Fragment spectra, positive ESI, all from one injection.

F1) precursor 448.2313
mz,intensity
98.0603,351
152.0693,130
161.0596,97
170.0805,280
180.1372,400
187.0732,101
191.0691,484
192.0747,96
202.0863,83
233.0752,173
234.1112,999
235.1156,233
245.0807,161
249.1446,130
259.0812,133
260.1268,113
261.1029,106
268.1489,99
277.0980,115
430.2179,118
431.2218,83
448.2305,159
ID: Precursor loses H2O to 430.2179. Fragments with one fitting formula: 98.0603 C5H8NO+. Retention time: 240 s.

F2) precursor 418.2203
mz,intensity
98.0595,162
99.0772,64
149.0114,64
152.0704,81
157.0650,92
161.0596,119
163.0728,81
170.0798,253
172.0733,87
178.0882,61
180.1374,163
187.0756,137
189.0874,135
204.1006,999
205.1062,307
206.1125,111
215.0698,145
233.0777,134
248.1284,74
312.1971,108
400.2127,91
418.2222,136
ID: Ranked ion formulas (unconfirmed): C21H33NNaO6+ (score 0.15, explains 88%). Retention time: 243 s.

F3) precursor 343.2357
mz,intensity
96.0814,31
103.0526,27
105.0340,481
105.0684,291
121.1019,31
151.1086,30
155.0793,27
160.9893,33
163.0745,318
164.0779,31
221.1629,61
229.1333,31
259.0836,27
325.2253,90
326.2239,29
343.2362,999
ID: Precursor loses H2O to 325.2253. Fragments with one fitting formula: 121.1019 C9H13+, 96.0814 C6H10N+. Retention time: 262 s.

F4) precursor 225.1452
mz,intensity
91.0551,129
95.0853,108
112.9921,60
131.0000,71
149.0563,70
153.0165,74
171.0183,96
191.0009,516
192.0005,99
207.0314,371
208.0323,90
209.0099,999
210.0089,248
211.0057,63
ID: Unknown. Retention time: 296 s.

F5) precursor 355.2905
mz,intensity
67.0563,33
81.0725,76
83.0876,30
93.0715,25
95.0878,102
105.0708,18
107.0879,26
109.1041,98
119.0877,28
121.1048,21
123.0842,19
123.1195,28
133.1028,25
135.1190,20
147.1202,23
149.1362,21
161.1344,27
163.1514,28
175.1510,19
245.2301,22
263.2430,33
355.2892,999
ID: Not annotated. Retention time: 449 s.

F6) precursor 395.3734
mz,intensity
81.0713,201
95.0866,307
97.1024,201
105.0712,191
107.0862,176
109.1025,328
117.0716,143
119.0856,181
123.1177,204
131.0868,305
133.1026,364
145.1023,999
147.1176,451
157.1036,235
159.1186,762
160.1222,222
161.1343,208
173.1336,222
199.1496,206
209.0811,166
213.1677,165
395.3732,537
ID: Fragments with one fitting formula: 119.0856 C9H11+, 107.0862 C8H11+. Retention time: 550 s.

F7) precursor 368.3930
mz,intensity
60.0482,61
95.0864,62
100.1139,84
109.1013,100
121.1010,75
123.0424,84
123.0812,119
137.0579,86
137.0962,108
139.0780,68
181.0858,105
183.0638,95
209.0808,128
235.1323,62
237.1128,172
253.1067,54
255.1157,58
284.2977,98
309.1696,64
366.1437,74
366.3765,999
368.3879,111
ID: Fragments with one fitting formula: 137.0962 C9H13O+, 123.0812 C8H11O+, 121.1010 C9H13+, 109.1013 C8H13+, 95.0864 C7H11+. Retention time: 601 s.

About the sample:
Species: Homo sapiens
Instrument: maXis
Study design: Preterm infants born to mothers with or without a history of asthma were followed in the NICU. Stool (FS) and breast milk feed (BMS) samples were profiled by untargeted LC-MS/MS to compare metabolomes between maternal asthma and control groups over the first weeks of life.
Sample metadata: method: C18 RP-UHPLC, positive mode, Bruker maXis; clinical group: preterm infant; material: milk feed
Project: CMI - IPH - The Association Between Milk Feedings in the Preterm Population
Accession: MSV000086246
